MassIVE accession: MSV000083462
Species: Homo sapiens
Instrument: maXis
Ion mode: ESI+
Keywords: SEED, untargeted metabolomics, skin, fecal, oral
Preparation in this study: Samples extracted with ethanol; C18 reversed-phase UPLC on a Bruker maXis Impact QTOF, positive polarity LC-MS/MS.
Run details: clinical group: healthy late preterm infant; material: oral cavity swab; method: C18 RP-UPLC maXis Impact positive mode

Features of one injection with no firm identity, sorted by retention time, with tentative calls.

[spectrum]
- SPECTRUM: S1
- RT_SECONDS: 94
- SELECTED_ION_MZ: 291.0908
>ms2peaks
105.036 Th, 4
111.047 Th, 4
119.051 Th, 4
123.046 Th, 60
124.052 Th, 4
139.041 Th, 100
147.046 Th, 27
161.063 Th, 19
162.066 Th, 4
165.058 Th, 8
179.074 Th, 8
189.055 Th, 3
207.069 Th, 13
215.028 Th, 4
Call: Tentative formulas, best first: C13H15N4O2S+, score 0.28.

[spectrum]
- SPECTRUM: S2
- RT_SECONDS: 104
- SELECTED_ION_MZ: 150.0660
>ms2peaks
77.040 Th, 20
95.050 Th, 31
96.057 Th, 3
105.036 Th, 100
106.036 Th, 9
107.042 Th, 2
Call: Likely formula C7H7N3O ([M+H]+, ion C7H8N3O+). Much of the strong signal is not assigned to this ion.

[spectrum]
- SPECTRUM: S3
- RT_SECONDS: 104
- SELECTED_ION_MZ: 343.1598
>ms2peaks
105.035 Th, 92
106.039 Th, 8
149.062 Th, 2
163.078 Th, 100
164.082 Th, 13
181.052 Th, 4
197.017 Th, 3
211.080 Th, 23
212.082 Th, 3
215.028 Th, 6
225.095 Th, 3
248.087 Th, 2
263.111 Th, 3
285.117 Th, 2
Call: Tentative formulas, best first: C18H23N4OS+, score 0.32.

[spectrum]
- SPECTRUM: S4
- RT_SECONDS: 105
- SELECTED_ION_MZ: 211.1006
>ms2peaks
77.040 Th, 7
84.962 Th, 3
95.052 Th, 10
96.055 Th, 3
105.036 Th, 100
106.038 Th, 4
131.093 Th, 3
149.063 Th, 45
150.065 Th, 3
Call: Tentative formulas, best first: C8H19O4S+, score 0.27.

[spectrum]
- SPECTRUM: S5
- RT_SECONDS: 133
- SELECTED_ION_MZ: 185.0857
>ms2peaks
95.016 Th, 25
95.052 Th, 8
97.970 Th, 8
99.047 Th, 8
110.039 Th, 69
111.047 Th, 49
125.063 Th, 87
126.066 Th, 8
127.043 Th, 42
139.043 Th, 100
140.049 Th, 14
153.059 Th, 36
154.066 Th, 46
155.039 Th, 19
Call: Neutral losses: CH4O to 153.059, C2H6O to 139.043.

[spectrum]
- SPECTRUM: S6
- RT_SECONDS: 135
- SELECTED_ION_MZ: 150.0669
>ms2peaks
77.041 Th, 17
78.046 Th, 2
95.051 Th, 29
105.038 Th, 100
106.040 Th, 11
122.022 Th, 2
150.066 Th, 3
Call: Likely formula C7H7N3O ([M+H]+, ion C7H8N3O+). Much of the strong signal is not assigned to this ion.

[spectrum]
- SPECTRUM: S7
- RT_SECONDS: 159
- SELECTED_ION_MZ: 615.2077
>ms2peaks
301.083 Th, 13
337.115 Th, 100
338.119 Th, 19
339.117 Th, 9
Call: Tentative formulas, best first: C29H36NaO13+, score 0.12.

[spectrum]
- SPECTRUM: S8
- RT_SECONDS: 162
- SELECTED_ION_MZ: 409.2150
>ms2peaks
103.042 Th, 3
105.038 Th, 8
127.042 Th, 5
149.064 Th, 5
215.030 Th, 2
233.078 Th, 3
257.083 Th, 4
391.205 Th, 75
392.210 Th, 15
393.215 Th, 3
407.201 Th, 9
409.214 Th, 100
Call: Best ion formula, uncertain: C22H30N2NaO4+. Another ion of the same compound would help confirm this.

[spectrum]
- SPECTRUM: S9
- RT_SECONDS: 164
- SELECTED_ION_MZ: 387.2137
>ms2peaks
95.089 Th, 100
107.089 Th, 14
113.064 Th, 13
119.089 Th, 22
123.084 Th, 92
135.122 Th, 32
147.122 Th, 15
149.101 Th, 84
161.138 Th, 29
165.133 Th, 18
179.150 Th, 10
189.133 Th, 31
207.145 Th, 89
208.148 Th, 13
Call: Best ion formula, uncertain: C16H36O8P+. The call may need more than this one scan. Much of the strong signal is not assigned to this ion.

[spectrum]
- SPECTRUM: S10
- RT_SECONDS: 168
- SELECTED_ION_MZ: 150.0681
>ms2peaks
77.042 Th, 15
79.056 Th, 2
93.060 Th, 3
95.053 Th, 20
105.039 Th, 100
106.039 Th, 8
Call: Best ion formula, uncertain: C7H8N3O+. A better scan would help confirm this. Much of the strong signal is not assigned to this ion.

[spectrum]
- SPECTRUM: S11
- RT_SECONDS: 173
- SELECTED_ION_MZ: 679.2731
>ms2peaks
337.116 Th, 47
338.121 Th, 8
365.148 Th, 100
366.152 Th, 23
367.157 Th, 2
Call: Tentative formulas, best first: C37H43O12+, score 0.13.

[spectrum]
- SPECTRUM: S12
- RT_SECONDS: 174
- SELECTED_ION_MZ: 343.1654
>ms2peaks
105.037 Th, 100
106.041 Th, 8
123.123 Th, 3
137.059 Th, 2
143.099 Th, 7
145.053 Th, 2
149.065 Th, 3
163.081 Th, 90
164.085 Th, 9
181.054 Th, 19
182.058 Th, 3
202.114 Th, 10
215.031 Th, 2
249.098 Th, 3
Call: Best ion formula, uncertain: C19H23N2O4+. A better scan would help confirm this. Much of the strong signal is not assigned to this ion.

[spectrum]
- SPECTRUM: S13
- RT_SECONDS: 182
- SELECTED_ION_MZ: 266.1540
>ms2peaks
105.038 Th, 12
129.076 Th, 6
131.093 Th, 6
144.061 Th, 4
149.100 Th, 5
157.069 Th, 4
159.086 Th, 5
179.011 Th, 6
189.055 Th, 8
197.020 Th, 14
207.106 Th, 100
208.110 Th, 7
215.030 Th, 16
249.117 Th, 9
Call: The ion is C16H21NNaO+. Another ion of the same compound would help confirm this. Much of the strong signal is not assigned to this ion.

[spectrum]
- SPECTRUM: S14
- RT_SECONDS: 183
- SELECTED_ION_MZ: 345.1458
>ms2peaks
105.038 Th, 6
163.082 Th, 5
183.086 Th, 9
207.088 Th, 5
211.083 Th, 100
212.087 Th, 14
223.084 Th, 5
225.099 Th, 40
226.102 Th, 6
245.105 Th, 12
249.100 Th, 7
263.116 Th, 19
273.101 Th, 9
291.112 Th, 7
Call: Best ion formula, uncertain: C16H22N2NaO5+. Another ion of the same compound would help confirm this.
Peak formulas, by exact mass: m/z 207.088 C12H12N2Na+ | m/z 211.083 C11H12N2NaO+ | m/z 223.084 C12H12N2NaO+ | m/z 225.099 C12H14N2NaO+

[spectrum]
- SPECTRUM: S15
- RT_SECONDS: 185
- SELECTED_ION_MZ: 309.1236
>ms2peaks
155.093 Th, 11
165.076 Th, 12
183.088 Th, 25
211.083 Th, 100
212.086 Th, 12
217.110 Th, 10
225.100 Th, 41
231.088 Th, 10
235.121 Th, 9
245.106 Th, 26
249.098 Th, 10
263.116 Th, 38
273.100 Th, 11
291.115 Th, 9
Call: Neutral losses: CH2O2 to 263.116, CH2O2 + H2O to 245.106.

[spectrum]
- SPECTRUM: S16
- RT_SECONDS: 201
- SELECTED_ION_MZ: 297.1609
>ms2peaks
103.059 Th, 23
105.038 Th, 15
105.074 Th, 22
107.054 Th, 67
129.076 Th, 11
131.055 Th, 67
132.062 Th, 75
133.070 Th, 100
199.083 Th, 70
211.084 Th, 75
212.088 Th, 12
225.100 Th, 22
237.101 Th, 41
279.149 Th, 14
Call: Best ion formula, uncertain: C18H21N2O2+. A better scan would help confirm this. Much of the strong signal is not assigned to this ion.

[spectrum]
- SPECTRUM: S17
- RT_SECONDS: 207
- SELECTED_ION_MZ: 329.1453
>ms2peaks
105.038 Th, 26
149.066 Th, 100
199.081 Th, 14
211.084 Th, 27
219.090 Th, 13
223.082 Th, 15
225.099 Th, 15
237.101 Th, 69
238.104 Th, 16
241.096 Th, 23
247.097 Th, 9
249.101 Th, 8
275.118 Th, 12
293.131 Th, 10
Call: Tentative formulas, best first: C13H21N4O6+, score 0.15.

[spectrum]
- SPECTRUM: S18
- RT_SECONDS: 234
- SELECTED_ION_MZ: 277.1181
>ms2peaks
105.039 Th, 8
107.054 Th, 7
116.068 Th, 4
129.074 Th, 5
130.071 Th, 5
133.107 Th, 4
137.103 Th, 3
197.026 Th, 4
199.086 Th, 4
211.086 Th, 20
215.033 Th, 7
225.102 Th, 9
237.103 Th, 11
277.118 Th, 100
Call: Not annotated.

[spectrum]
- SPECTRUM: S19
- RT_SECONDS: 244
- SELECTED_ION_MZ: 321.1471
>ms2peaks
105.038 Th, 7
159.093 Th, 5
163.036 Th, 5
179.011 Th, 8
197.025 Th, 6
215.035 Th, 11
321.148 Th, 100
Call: Best ion formula, uncertain: C16H26KO4+. Another ion of the same compound would help confirm this.

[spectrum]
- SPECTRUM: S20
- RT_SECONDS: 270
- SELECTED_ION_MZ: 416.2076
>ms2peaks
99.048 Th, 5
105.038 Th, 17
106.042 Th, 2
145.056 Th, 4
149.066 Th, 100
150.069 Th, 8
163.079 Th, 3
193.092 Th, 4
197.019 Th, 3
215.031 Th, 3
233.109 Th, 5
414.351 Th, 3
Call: Best ion formula, uncertain: C23H30NO6+. Another ion of the same compound would help confirm this. Much of the strong signal is not assigned to this ion.

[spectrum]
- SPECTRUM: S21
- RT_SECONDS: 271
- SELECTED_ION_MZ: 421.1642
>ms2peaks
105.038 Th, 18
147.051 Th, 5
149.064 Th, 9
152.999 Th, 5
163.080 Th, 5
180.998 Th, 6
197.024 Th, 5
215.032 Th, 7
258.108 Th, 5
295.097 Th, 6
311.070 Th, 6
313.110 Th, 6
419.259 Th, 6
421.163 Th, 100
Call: Best ion formula, uncertain: C23H26NaO6+. Another ion of the same compound would help confirm this.

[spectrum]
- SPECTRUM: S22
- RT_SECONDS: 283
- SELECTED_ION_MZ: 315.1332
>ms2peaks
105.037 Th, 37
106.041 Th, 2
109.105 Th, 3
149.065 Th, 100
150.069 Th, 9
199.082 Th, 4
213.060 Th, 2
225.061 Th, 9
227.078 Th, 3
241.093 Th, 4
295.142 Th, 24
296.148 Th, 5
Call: Best ion formula, uncertain: C17H19N2O4+. A better scan would help confirm this. Much of the strong signal is not assigned to this ion.

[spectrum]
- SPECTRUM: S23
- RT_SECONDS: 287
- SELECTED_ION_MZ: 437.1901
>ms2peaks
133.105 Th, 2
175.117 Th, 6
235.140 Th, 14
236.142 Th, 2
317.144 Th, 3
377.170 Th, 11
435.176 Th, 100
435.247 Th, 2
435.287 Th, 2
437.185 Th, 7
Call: Tentative formulas, best first: C25H29N2O3S+, score 0.17. Neutral losses: C2H4O2 to 377.170.

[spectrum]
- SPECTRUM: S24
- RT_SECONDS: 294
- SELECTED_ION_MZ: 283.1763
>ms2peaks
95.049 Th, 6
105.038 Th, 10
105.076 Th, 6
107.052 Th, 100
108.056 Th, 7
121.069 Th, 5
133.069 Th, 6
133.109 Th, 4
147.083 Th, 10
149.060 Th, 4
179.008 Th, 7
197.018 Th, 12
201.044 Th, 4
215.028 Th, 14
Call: Tentative formulas, best first: C16H27O2S+, score 0.19.

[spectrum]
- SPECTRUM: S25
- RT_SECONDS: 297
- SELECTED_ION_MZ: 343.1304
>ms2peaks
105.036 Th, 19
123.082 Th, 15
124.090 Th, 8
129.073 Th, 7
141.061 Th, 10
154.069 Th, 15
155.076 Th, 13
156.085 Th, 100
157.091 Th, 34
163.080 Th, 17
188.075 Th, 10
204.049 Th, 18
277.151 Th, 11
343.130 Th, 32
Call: Best ion formula, uncertain: C13H24N2NaO5S+. The call may need more than this one scan.
Peak formulas, by exact mass: m/z 105.036 C4H9OS+ | m/z 123.082 C8H11O+ | m/z 129.073 C7H13S+ | m/z 154.069 C8H12NS+ | m/z 156.085 C8H14NS+ | m/z 163.080 C7H15O2S+ | m/z 188.075 C8H14NO2S+ | m/z 204.049 C11H10NOS+ | m/z 277.151 C13H22N2NaO3+ loss of H2O2S | m/z 343.130 C13H24N2NaO5S+ precursor

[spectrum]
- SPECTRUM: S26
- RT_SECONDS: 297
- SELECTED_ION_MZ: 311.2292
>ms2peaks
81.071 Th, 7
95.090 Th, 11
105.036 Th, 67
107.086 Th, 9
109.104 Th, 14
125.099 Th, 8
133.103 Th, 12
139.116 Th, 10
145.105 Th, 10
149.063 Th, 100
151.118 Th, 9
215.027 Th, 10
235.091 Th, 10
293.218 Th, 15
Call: Neutral losses: H2O to 293.218. Low-mass fragments fit 107.086 C8H11+, 81.071 C6H9+.

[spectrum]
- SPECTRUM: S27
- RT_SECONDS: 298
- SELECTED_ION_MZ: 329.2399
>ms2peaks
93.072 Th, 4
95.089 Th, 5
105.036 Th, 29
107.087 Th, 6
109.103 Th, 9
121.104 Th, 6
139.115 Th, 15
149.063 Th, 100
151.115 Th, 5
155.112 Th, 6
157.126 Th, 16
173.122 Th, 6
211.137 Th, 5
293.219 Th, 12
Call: Neutral losses: 2 H2O to 293.219. Low-mass fragments fit 107.087 C8H11+.

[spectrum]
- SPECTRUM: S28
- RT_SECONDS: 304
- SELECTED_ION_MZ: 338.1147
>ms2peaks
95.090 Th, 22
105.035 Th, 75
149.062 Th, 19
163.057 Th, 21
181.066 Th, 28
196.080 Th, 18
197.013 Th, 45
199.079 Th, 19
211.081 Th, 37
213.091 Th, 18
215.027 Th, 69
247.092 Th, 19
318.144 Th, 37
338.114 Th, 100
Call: Tentative formulas, best first: C16H18F2N3OS+, score 0.86. The first would be C16H17F2N3OS as [M+H]+. Assuming C16H18F2N3OS+: peaks explained: 215.027 C11H7N2OS+, 196.080 C10H14NOS+, 181.066 C13H9O+, 105.035 C7H5O+.

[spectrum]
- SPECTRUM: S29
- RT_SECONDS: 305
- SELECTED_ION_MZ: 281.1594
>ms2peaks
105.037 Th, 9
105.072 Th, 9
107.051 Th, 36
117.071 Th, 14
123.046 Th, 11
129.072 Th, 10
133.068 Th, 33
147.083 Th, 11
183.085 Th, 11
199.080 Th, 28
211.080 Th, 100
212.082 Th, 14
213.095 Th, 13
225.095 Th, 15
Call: Tentative formulas, best first: C16H25O2S+, score 0.25. Neutral losses: C4H8 to 225.095, C5H8 to 213.095.
